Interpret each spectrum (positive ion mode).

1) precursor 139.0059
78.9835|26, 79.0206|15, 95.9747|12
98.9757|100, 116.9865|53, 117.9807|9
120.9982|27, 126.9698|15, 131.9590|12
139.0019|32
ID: Best ion formula, uncertain: C3H7O4S+. A better scan would help confirm this. Retention 14.4 min.

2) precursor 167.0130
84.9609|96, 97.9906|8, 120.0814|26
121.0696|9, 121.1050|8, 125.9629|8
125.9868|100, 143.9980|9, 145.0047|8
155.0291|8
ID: Reads as calcium adduct ion (CaC5H7N2O2+). Estimated probability 0.87. Retention 14.9 min.

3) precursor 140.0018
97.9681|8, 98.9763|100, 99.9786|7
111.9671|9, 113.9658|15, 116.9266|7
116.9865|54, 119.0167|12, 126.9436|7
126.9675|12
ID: Likely inorganic or metal-containing ion. Estimated probability 0.80. Retention 14.6 min.

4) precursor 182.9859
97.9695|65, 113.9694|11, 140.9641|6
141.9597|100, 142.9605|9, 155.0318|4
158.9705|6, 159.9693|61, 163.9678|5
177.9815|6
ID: Reads as iron adduct ion (FeC5H7N2O2+). Estimated probability 0.70. Retention 14.6 min.

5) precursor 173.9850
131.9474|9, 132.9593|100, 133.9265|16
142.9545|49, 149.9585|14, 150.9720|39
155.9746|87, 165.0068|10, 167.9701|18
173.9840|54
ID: Likely inorganic or metal-containing ion. Estimated probability 0.80. Retention 14.4 min.

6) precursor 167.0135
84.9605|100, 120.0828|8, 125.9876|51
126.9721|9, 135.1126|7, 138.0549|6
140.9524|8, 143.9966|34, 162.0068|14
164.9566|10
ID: Reads as calcium adduct ion (CaC5H7N2O2+). A better scan would help confirm this. Estimated probability 0.83. Retention 14.3 min.

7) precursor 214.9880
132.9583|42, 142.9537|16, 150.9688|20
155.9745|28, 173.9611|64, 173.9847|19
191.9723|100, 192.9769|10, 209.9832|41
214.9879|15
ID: Likely inorganic or metal-containing ion. Estimated probability 0.80. Retention 14.2 min.

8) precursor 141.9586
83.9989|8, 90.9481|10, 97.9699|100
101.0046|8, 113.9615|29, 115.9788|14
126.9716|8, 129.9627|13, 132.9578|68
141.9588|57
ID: Likely inorganic or metal-containing ion. Estimated probability 0.80. Retention 14.5 min.

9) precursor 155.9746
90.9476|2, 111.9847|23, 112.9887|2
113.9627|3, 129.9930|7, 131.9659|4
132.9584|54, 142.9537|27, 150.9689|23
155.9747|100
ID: Likely inorganic or metal-containing ion. Estimated probability 0.80. Retention 14.4 min.

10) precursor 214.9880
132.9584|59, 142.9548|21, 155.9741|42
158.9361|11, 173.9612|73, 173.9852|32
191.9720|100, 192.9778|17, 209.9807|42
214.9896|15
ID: Likely inorganic or metal-containing ion. Estimated probability 0.80. Retention 14.7 min.

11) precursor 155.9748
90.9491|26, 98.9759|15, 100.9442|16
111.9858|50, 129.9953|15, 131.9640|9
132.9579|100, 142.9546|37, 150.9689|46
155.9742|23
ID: Likely inorganic or metal-containing ion. Estimated probability 0.80. Retention 14.9 min.

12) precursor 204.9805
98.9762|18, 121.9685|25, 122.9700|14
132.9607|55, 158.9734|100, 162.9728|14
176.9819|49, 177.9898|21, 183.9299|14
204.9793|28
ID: Likely inorganic or metal-containing ion. Estimated probability 0.65. Retention 14.4 min.

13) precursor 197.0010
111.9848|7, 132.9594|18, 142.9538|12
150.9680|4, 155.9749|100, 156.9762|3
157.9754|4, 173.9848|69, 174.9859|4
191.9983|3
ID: Likely inorganic or metal-containing ion. Estimated probability 0.80. Retention 14.4 min.

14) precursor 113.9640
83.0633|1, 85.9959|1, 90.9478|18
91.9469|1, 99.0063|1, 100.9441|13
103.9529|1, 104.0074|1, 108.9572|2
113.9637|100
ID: Likely inorganic or metal-containing ion. Estimated probability 0.80. Retention 14.1 min.

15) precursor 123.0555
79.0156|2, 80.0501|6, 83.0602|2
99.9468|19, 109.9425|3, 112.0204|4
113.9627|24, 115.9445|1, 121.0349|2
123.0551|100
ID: Best ion formula, uncertain: C6H7N2O+. Retention 14.2 min.

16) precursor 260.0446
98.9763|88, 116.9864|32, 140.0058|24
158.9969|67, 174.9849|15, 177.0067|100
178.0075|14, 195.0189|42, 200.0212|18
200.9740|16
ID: Reads as calcium adduct ion (CaC8H14NO6+). A better scan would help confirm this. Estimated probability 0.93. Retention 14.6 min.

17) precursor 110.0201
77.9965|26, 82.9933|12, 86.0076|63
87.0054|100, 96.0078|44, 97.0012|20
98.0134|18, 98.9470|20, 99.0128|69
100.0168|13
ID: Reads as magnesium adduct ion (MgC2H7O2Na+). Estimated probability 0.81. Retention 14.6 min.

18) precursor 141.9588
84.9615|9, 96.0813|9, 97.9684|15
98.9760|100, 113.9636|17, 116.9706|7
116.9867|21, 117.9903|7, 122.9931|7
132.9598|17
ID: Likely inorganic or metal-containing ion. Estimated probability 0.80. Retention 14.9 min.

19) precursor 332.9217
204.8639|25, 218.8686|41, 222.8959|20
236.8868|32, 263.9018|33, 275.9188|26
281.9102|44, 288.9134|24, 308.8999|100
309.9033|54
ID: Likely inorganic or metal-containing ion. Estimated probability 0.65. Retention 14.0 min.

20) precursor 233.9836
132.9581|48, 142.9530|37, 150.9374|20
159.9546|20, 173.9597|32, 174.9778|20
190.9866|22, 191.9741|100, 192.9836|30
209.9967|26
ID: Likely inorganic or metal-containing ion. Estimated probability 0.65. Retention 14.5 min.

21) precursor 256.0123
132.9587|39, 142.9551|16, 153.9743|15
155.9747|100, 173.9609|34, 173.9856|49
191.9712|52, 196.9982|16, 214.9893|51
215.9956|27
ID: Likely inorganic or metal-containing ion. Estimated probability 0.80. Retention 14.2 min.

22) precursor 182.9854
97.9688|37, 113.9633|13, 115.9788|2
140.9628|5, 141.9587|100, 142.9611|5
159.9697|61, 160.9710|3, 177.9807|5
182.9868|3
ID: Likely inorganic or metal-containing ion. Estimated probability 0.80. Retention 14.1 min.

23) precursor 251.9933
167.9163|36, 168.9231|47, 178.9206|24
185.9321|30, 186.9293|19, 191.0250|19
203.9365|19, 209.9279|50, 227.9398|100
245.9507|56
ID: Likely inorganic or metal-containing ion. Estimated probability 0.65. Retention 14.6 min.

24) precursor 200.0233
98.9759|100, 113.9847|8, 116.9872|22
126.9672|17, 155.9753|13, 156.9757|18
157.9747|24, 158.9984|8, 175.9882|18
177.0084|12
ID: Likely inorganic or metal-containing ion. Estimated probability 0.65. Retention 14.9 min.

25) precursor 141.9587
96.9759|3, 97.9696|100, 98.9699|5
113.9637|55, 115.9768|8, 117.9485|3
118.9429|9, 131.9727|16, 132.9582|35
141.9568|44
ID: Likely inorganic or metal-containing ion. Estimated probability 0.80. Retention 13.9 min.

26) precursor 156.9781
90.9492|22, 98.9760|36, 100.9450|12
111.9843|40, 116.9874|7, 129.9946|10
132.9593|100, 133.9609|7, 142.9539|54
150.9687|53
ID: Likely inorganic or metal-containing ion. Estimated probability 0.80. Retention 15.0 min.

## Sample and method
Organism: Mus musculus
Acquired on: Bruker impact HD (Q-TOF)
Study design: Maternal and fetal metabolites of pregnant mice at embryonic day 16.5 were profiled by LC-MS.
Time: embryonic day 16.5
Dataset: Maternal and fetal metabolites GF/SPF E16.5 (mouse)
Tags: Fetomaternal, Germ-Free, Pregnancy, Microbiome
